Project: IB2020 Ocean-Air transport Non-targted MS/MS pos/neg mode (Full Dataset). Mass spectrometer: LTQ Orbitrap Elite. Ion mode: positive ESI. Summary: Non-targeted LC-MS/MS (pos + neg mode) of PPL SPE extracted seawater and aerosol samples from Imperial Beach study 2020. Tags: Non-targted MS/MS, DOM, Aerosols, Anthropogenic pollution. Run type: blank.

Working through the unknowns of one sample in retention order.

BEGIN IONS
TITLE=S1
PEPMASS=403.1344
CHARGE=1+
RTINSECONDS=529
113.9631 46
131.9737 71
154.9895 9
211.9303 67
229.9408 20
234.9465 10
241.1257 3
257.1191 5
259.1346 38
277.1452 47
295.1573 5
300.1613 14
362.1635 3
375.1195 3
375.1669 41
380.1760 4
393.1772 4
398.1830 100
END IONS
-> Reads as iron adduct ion (FeC16H31N2O4S+).

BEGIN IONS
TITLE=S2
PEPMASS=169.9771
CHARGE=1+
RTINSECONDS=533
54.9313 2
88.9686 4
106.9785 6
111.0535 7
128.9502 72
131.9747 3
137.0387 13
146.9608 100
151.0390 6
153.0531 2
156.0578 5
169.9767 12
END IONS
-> Likely inorganic or metal-containing ion.

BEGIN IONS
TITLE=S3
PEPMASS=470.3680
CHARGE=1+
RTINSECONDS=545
57.0702 7 C4H9+
71.0853 24 C5H11+
85.1008 19 C6H13+
89.0593 100 C4H9O2+
107.0695 7 C4H11O3+
109.8681 5
112.8819 5
117.0902 8 C6H13O2+
127.1469 8 C9H19+
133.0855 94 C6H13O3+
164.8902 5
165.0918 4
177.1119 33 C8H17O4+
231.8875 5
270.2767 5
288.2881 5 C17H38NO2+ loss of C6H14O6
327.1991 12
447.1414 9
END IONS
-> [M+NH4]+ of C23H48O8; a weak lead is CCCCCCCCCOCCOCCOCCOCCOCCOCCOCCO or something close to it. Class: Organooxygen compounds.
Structure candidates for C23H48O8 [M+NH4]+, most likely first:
CCCCCCCCCOCCOCCOCCOCCOCCOCCOCCO (41%)
CCC(C)CCCCCOCCOCCOCCOCCOCCOCCOCCO (in silico) (3%)
CC(C)CCCCCCOCCOCCOCCOCCOCCOCCOCCO (in silico) (3%)
none of these (53%)

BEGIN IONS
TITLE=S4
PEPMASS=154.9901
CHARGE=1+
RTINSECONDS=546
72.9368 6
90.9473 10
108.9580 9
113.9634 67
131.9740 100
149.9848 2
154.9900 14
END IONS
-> Likely inorganic or metal-containing ion.

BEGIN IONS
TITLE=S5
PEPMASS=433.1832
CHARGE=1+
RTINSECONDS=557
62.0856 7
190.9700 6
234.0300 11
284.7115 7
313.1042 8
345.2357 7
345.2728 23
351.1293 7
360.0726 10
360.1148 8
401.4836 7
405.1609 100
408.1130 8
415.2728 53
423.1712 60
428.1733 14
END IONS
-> Ion formula probably C21H30NaO8+. This scan alone may not settle the call. Some main peaks are unassigned, so the spectrum may be mixed.

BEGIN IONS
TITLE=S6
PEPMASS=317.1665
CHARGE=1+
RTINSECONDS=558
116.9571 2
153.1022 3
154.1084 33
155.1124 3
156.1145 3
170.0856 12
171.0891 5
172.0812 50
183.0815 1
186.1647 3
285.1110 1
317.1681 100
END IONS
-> Unknown.

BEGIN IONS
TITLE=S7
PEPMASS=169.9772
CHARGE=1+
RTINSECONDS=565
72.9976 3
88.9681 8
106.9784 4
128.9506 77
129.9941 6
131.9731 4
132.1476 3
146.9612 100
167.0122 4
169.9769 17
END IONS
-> Likely inorganic or metal-containing ion.

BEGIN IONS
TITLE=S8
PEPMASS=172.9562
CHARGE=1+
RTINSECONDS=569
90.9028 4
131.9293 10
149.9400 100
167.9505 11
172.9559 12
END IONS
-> Likely inorganic or metal-containing ion.

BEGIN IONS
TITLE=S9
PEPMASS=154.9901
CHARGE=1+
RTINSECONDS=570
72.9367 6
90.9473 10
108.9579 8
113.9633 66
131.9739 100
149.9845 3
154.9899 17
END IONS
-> Likely inorganic or metal-containing ion.

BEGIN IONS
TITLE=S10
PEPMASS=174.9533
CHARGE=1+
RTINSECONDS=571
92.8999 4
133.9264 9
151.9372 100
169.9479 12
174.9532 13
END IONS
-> Likely inorganic or metal-containing ion.

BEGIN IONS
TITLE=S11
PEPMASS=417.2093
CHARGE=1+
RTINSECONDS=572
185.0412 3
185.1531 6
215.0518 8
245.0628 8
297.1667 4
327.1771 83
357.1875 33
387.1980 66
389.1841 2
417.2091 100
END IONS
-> Tentative formulas, best first: C24H33O4S+, score 0.86. Under C24H33O4S+: peaks explained: 387.1980 C23H31O3S+, 357.1875 C22H29O2S+, 327.1771 C21H27OS+, 297.1667 C20H25S+, 245.0628 C14H13O2S+, 215.0518 C13H11OS+, 185.1531 C11H21O2+. Losses from the precursor: CH2O to 387.1980, C2H4O2 to 357.1875.

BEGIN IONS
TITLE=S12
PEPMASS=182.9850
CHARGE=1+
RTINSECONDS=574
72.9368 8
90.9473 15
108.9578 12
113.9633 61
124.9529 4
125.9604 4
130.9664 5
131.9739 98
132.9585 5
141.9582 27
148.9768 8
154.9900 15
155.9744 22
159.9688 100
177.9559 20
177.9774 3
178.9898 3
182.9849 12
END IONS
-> Likely inorganic or metal-containing ion.

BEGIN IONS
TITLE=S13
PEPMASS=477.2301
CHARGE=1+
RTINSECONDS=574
185.0416 3 C6H10NaO5+
185.1534 4 C11H21O2+
215.0530 8
245.0624 14 C8H14NaO7+
275.0731 12 C9H16NaO8+
305.0842 4 C10H18NaO9+ loss of C10H20O2
327.1768 32 C15H28NaO6+ loss of C5H10O5
357.1880 16 C16H30NaO7+ loss of C4H8O4
387.1974 30 C17H32NaO8+ loss of C3H6O3
397.1103 4
397.1649 3
417.2083 47 C18H34NaO9+ loss of C2H4O2
435.1482 4
447.2189 60 C19H36NaO10+ loss of CH2O
449.1602 5
454.1652 8
472.1765 7
477.2295 100 precursor
END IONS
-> Ion formula probably C20H38NaO11+.

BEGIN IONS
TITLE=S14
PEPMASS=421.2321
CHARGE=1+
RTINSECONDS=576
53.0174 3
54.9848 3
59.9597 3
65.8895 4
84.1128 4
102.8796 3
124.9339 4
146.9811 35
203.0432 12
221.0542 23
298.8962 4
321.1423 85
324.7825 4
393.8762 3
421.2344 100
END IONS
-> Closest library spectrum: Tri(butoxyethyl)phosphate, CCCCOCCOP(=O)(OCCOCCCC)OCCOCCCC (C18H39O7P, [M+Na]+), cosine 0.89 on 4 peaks; too weak to name it. Tentative formulas, best first: C18H39NaO7P+, score 0.87. If right, neutral C18H39O7P, [M+Na]+. Under C18H39NaO7P+: fragment formulas: 321.1423 C12H27NaO6P+, 221.0542 C6H15NaO5P+, 203.0432 C6H13NaO4P+, 146.9811 C2H5NaO4P+.

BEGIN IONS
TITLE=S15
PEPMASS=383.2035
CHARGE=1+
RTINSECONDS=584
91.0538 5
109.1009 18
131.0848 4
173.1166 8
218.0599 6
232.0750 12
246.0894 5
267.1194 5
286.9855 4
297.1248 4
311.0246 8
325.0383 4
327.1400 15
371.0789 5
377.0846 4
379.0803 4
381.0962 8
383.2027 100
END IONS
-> Tentatively Tributyl citrate, CCCCOC(=O)CC(O)(CC(=O)OCCCC)C(=O)OCCCC (C18H32O7, [M+Na]+).
